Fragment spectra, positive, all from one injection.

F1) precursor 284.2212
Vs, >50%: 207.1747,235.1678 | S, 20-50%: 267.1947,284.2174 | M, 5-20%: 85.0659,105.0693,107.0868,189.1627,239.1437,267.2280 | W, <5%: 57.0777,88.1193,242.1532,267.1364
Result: Unknown. Eluted at 61 s.

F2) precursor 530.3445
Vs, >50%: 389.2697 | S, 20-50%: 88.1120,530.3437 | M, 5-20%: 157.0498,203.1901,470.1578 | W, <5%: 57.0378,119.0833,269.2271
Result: Small ions: 88.1120 C5H14N+. Tentative formulas, best first: C31H48NO6+ (65% of fragment height). Eluted at 78 s.

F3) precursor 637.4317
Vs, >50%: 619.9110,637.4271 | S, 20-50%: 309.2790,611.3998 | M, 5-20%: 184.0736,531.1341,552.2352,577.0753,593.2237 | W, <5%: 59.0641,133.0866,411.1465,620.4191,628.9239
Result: Small ions: 133.0866 C6H13O3+. Eluted at 83 s.

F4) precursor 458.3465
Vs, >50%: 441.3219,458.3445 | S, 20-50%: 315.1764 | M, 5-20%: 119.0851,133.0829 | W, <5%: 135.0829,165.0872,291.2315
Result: Tentative composition C25H48NO6+. This spectrum alone may not be enough to confirm it. Eluted at 90 s.
Structure candidates for C25H44O6 [M+NH4]+, most likely first: 10% CCCCCCC(C)(C)c1ccc(OCCOCCOCCOCCOCCO)cc1 | 8% CCCCCCCCCc1ccc(OCCOCCOCCOCCOCCO)cc1 | 82% something else
Fragment ions: 119.0851: C9H11+ | 441.3219: C25H45O6+ (NH3 lost) | 458.3445: precursor

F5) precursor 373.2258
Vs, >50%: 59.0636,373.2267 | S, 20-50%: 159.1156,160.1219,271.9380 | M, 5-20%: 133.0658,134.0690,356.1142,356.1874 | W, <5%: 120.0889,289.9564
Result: Tentative composition C25H29N2O+. This ion alone may not settle the call. Eluted at 93 s.

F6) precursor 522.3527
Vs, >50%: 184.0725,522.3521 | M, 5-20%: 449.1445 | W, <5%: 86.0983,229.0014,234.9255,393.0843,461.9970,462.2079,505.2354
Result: Tentative formulas, best first: C26H53NO7P+ (40% of fragment height). Eluted at 96 s.

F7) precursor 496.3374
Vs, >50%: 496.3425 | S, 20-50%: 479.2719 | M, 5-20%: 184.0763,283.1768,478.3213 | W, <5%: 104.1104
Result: Composition C24H51NO7P+; not identified further. Eluted at 98 s.

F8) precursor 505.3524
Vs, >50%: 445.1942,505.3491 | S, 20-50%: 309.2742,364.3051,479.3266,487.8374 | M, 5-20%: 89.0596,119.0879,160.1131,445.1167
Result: Small ions: 160.1131 C11H14N+, 89.0596 C4H9O2+. Eluted at 98 s.

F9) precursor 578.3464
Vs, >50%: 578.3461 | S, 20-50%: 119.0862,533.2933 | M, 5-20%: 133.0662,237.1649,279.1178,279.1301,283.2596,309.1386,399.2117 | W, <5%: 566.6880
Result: Mass differences fit C2H7N to 533.2933. Small ions: 119.0862 C9H11+. Eluted at 103 s.

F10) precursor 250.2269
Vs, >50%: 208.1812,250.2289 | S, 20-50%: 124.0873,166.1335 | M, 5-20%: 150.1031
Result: C15H28N3+; most likely C15H27N3 as [M+H]+. No structure assigned. Eluted at 107 s.
Fragment ions: 124.0873: C6H10N3+ | 150.1031: C8H12N3+ | 166.1335: C9H16N3+ (C6H12 lost) | 208.1812: C12H22N3+ (C3H6 lost) | 250.2289: precursor

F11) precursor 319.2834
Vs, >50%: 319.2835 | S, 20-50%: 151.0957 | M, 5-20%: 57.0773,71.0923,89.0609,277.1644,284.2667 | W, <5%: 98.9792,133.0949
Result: [M+H]+ of C18H38O4; a weak lead is Triethylene Glycol Monododecyl Ether, CCCCCCCCCCCCOCCOCCOCCO or something close to it. Eluted at 113 s.
Structure candidates for C18H38O4 [M+H]+, most likely first: 51% Triethylene Glycol Monododecyl Ether, CCCCCCCCCCCCOCCOCCOCCO | 49% something else
Fragment ions: 151.0957: C6H15O4+ | 319.2835: precursor

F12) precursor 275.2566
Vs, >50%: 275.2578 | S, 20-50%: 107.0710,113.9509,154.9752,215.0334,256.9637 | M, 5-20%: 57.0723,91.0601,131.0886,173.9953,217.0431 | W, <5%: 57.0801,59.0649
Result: Composition C16H35O3+; not identified further. This ion alone may not settle the call. Eluted at 115 s.

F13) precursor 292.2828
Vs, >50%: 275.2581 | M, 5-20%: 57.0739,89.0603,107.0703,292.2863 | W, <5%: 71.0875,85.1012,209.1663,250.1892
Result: [M+NH4]+ of C16H34O3; a weak lead is 2-(2-dodecoxyethoxy)ethanol, CCCCCCCCCCCCOCCOCCO or something close to it. Class: Organooxygen compounds. Eluted at 115 s.
Structure candidates for C16H34O3 [M+NH4]+, most likely first: 68% 2-(2-dodecoxyethoxy)ethanol, CCCCCCCCCCCCOCCOCCO | 32% something else
Fragment ions: 107.0703: C4H11O3+ | 275.2581: C16H35O3+ (NH3 lost) | 292.2863: precursor

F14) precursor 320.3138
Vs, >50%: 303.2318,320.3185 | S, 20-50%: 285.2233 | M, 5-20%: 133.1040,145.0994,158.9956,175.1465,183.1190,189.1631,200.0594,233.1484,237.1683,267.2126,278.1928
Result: No annotation. Eluted at 118 s.

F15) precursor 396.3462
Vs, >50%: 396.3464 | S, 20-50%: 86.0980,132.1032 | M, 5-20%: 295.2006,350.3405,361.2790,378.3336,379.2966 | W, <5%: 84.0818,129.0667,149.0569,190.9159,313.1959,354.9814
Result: Small ions: 84.0818 C5H10N+. Eluted at 121 s.

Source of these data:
Organism or sample type: Homo sapiens
Sample: method: positive ion mode; treatment: vehicle control (untreated); material: white adipose tissue
Dataset: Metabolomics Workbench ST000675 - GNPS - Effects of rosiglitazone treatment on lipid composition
